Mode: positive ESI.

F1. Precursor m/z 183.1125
55.055 2 C4H7+
83.061 11 C4H7N2+
87.044 9 C4H7O2+ (loss of C5H8N2)
97.076 29 C5H9N2+ (loss of C4H6O2)
97.968 10
98.076 1
115.086 2 C5H11N2O+ (loss of C4H4O)
121.077 2
137.073 1
141.959 2
147.057 1
165.020 1
183.113 100 C9H15N2O2+ precursor
Annotation: Tentative composition C9H15N2O2+. RT = 88 s.
Ranked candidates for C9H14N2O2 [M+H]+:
  4-(4,5-dimethylimidazol-1-yl)butanoic acid, Cc1ncn(CCCC(=O)O)c1C, p=0.13
  other, p=0.87

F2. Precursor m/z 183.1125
41.037 22
43.018 76 C2H3O+
44.996 10 CHO2+
45.033 65 C2H5O+
55.053 22 C4H7+
55.933 7
56.049 56 C3H6N+
56.943 38
56.964 11
59.049 35 C3H7O+
65.939 10
70.066 73 C4H8N+
80.031 18
82.067 4
83.060 73 C4H7N2+
85.009 8
87.042 13
97.076 100 C5H9N2+ (loss of C4H6O2)
Annotation: Tentative composition C9H15N2O2+. RT = 89 s.
Ranked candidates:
  C[n+]1ccn(CCCCC(=O)O)c1 as [M]+ (in silico), p=0.09
  4-(2,3-dimethylimidazol-3-ium-1-yl)butanoate, Cc1n(CCCC(=O)[O-])cc[n+]1C as [M]+, p=0.05
  other, p=0.86

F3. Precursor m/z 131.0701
41.038 26 C3H5+ (loss of C3H6O3)
43.018 100 C2H3O+ (loss of C4H8O2)
43.054 11 C3H7+ (loss of C3H4O3)
46.993 7
55.934 4
56.943 4
Annotation: Likely Mevalolactone, CC1(O)CCOC(=O)C1 (C6H10O3, [M+H]+). Likely class: Lactones. RT = 89 s.
Ranked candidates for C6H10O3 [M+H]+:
  Mevalolactone, CC1(O)CCOC(=O)C1, p=0.75
  3-oxobutan-2-yl acetate, CC(=O)OC(C)C(C)=O, p=0.06
  3-Oxohexanoic acid, CCCC(=O)CC(=O)O, p=0.05
  other, p=0.14

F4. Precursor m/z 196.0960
43.017 4 C2H3O+
44.973 1
45.033 1
84.082 3
86.874 1
87.043 34 C4H7O2+
89.059 3 C4H9O2+
96.043 6 C5H6NO+
101.062 4
110.060 48 C6H8NO+ (loss of C4H6O2)
125.070 3
150.069 1
178.087 3
178.117 1
196.097 100 C10H14NO3+ precursor
Annotation: Composition C10H14NO3+; not identified further. This scan alone may not settle the call. RT = 89 s

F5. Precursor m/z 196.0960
41.037 22
43.018 33 C2H3O+
45.033 74 C2H5O+
54.034 17 C3H4N+
56.050 7 C3H6N+
58.065 12 C3H8N+
68.047 9
79.056 7
85.076 8
87.043 16 C4H7O2+
92.052 14
93.056 8
95.059 17
96.043 33 C5H6NO+
96.054 9
108.052 13
109.852 2
110.059 100 C6H8NO+ (loss of C4H6O2)
117.056 19
122.101 3
123.067 5
178.086 3
Annotation: Likely formula C10H13NO3 ([M+H]+, ion C10H14NO3+). RT = 89 s

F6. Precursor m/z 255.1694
41.038 25 C3H5+
42.042 6
43.054 100 C3H7+
44.012 8
54.036 8
70.065 85 C4H8N+
80.055 3
81.048 3
84.958 6
95.060 22 C5H7N2+
96.069 7
108.070 14
109.075 33 C6H9N2+
111.080 7
112.085 23
121.076 10 C7H9N2+
123.053 11
125.075 8
138.001 10
149.071 7
152.133 4
201.141 6
Annotation: Tentative composition C13H23N2O3+. RT = 90 s

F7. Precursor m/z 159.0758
43.018 9 C2H3O+
43.054 100 C3H7+
51.023 8 C4H3+
55.934 17
70.065 71 C4H8N+ (loss of C2H3NO3)
71.928 21
72.940 6
Annotation: Likely formula C6H10N2O3 ([M+H]+, ion C6H11N2O3+). RT = 90 s

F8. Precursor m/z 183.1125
41.039 25 C3H5+
43.016 40
43.054 12 C3H7+
45.033 71 C2H5O+
56.049 59 C3H6N+
56.942 57
56.964 5
65.950 21
68.970 4
70.064 48 C4H8N+
83.061 100 C4H7N2+
84.044 16 C4H6NO+ (loss of C5H9NO)
84.062 15
87.045 31
91.053 7
95.063 11
97.076 47 C5H9N2+ (loss of C4H6O2)
97.966 9
107.059 29 C6H7N2+ (loss of C3H8O2)
108.081 7 C7H10N+ (loss of C2H5NO2)
121.075 6 C7H9N2+ (loss of C2H6O2)
135.089 26
Annotation: Tentative composition C9H15N2O2+. RT = 91 s.
Ranked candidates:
  C[n+]1ccn(CCCCC(=O)O)c1 as [M]+ (in silico), p=0.09
  4-(2,3-dimethylimidazol-3-ium-1-yl)butanoate, Cc1n(CCCC(=O)[O-])cc[n+]1C as [M]+, p=0.05
  other, p=0.86

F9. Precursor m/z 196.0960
43.018 5 C2H3O+
85.086 1
87.043 20 C4H7O2+
108.963 3
109.083 3
110.059 38 C6H8NO+ (loss of C4H6O2)
110.974 2
112.073 3
115.074 1
150.052 3
178.088 3
178.105 1
178.130 6
196.096 100 C10H14NO3+ precursor
Annotation: Composition C10H14NO3+; not identified further. This scan alone may not settle the call. RT = 91 s

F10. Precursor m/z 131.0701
41.037 24
43.018 100 C2H3O+ (loss of C4H8O2)
43.053 5
45.980 8
62.981 11
65.038 13 C5H5+ (loss of CH6O3)
Annotation: Likely Mevalolactone, CC1(O)CCOC(=O)C1 (C6H10O3, [M+H]+). Likely class: Lactones. RT = 91 s.
Ranked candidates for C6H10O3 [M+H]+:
  Mevalolactone, CC1(O)CCOC(=O)C1, p=0.74
  3-oxobutan-2-yl acetate, CC(=O)OC(C)C(C)=O, p=0.06
  3-Oxohexanoic acid, CCCC(=O)CC(=O)O, p=0.05
  other, p=0.15

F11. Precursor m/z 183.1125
43.018 5 C2H3O+
70.064 1
83.046 2
83.058 6
87.043 7
89.041 2
94.959 2
97.076 56 C5H9N2+ (loss of C4H6O2)
97.967 17
110.956 3
123.010 2
137.072 1
141.070 2
141.955 2
165.062 6
181.095 1
183.112 100 C9H15N2O2+ precursor
Annotation: Composition C9H15N2O2+; not identified further. This scan alone may not settle the call. RT = 92 s

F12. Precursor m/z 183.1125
41.037 7
42.033 8 C2H4N+
43.017 23 C2H3O+
45.033 30 C2H5O+
53.037 4
55.055 22 C4H7+
56.941 13
59.049 4
68.049 4 C4H6N+
70.063 6
80.951 5
83.060 48 C4H7N2+
87.043 35 C4H7O2+ (loss of C5H8N2)
97.076 100 C5H9N2+ (loss of C4H6O2)
97.946 8
97.969 10
97.990 4
98.058 7
99.058 2
100.934 6
103.053 3
108.963 16
109.074 6
111.105 9
123.053 7
134.964 4
137.105 4
183.110 13 C9H15N2O2+ precursor
Annotation: Tentative composition C9H15N2O2+. RT = 92 s

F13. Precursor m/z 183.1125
41.037 18
43.018 93 C2H3O+
43.053 48 C3H7+
44.012 16
45.033 54 C2H5O+
46.995 14
55.055 77 C4H7+
56.049 85 C3H6N+
56.941 96
62.956 5
70.065 37 C4H8N+
80.046 16
82.065 18 C5H8N+
83.059 40
94.962 12
96.960 24
97.075 100 C5H9N2+ (loss of C4H6O2)
97.133 11
110.084 10
119.899 14
137.105 32
Annotation: Composition C9H15N2O2+; not identified further. This scan alone may not settle the call. RT = 92 s

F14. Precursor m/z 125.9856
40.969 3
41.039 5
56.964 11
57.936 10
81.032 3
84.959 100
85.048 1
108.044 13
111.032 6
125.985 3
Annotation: Reads as calcium adduct ion (CaC3H4NO2+). RT = 93 s

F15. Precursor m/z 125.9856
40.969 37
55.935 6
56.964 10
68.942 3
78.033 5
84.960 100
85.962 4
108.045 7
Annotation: Reads as inorganic or metal-containing ion. RT = 93 s

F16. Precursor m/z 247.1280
40.969 21
41.037 14
44.049 77 C2H6N+
46.029 7 CH4NO+
51.027 2
57.058 20
67.052 23
70.028 13 C3H4NO+
72.082 7
73.062 15
74.023 71 C2H4NO2+
86.096 100 C5H12N+
95.050 21
104.051 9
111.011 15
121.015 16
126.036 6
148.097 10
188.096 7
192.077 5
Annotation: Tentative composition C10H19N2O5+. This scan alone may not settle the call. RT = 93 s.
Ranked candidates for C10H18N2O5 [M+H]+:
  Ile-Asp, CCC(C)C(N)C(=O)NC(CC(=O)O)C(=O)O, p=0.06
  beta-Asp-Ile, CCC(C)C(NC(=O)CC(N)C(=O)O)C(=O)O, p=0.04
  other, p=0.90

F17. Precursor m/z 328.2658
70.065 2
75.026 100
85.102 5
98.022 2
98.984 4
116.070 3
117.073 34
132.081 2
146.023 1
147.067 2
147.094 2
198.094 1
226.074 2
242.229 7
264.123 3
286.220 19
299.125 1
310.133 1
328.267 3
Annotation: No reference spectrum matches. Candidate ion formulas, none certain: C19H38NOS+ (score 0.20, explains 40%). Mass differences fit C3H6 to 286.220. RT = 94 s

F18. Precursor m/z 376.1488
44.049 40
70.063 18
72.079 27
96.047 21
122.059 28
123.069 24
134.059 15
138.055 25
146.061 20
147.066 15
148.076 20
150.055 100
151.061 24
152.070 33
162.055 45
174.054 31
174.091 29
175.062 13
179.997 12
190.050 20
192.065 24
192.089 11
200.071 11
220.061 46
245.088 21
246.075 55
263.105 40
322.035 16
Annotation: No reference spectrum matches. Formula: undetermined. Fragments with one fitting formula: 152.070 C8H10NO2+, 147.066 C7H7N4+, 44.049 C2H6N+. RT = 94 s

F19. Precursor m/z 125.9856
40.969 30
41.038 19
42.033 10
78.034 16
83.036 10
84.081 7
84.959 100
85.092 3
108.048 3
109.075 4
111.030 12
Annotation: Reads as inorganic or metal-containing ion. This scan alone may not settle the call. RT = 95 s

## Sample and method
Source: Penicillium atrosanguineum
Acquired on: 6545 Q-TOF LC/MS
Preparation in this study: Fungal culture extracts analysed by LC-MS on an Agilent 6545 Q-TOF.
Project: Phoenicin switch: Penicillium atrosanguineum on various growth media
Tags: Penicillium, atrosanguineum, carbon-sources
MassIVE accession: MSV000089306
